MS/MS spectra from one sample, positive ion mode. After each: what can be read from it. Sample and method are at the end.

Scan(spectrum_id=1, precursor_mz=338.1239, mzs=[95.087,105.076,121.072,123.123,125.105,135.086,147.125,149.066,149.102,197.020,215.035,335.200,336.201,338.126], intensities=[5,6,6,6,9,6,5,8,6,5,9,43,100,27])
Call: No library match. No confident formula. Low-mass fragments fit 147.125 C5H15N4O+, 95.087 C7H11+. Eluted at 4.3 min.

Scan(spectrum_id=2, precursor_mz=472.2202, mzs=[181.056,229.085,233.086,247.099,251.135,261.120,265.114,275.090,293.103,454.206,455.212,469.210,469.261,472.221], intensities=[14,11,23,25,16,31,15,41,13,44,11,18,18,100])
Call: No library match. No confident formula. Neutral losses: H2O to 454.206. Eluted at 3.3 min.

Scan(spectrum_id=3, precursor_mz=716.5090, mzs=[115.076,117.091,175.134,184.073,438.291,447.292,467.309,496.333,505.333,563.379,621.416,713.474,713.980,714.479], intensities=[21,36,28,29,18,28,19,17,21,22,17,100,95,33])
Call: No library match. No confident formula. Eluted at 9.4 min.

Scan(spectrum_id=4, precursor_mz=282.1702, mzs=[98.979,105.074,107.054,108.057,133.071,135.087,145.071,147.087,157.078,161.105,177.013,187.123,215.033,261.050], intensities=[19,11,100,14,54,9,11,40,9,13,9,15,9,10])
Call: Tentative composition C15H24NO4+. Some main peaks are unassigned, so the spectrum may be mixed. Eluted at 3.6 min.

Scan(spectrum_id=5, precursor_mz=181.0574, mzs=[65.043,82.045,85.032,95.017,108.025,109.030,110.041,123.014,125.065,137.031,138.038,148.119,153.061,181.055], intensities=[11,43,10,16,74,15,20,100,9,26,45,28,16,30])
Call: Reads as calcium adduct ion (CaC8H13O2+). (p = 0.55). Eluted at 3.3 min.

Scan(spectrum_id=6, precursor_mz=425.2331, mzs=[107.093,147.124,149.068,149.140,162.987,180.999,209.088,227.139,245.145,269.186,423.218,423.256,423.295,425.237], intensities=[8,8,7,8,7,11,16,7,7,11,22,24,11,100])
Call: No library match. No confident formula. Low-mass fragments fit 149.140 C5H17N4O+, 147.124 C5H15N4O+. Eluted at 4.4 min.

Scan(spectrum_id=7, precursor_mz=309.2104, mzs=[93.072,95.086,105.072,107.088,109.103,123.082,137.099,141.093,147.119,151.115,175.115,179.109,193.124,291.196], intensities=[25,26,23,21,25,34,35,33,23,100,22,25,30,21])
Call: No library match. No confident formula. Low-mass fragments fit 141.093 C8H13O2+, 123.082 C8H11O+, 109.103 C8H13+, 95.086 C7H11+, 93.072 C7H9+. Eluted at 5.9 min.

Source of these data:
Organism or sample type: Homo sapiens
MS platform: maXis
Preparation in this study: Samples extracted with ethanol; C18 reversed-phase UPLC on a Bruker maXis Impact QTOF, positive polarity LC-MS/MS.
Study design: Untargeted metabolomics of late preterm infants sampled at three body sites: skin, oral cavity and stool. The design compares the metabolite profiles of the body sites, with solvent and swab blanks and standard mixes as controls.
Clinical group: healthy late preterm infant
Method: C18 RP-UPLC maXis Impact positive mode
Material: oral cavity swab
Tags: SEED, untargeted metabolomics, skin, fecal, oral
